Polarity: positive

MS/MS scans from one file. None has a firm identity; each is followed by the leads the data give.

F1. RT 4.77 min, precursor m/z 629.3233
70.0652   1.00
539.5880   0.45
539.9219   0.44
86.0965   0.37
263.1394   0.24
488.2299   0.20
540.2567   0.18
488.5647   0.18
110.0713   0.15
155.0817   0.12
By mass alone: 155.0817 C7H11N2O2+, 110.0713 C5H8N3+, 86.0965 C5H12N+, 70.0652 C4H8N+. No confident formula. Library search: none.

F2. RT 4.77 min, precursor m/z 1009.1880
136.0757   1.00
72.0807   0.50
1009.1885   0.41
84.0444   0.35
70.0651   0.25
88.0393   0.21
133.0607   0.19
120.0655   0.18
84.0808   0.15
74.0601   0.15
By mass alone: 136.0757 C8H10NO+, 120.0655 C4H10NO3+, 88.0393 C3H6NO2+, 84.0808 C5H10N+, 84.0444 C4H6NO+, 74.0601 C3H8NO+, 72.0807 C4H10N+, 70.0651 C4H8N+. No confident formula. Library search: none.

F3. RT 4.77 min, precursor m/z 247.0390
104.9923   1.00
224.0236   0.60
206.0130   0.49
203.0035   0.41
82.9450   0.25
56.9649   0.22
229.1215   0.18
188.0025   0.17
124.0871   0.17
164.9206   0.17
No confident formula. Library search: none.
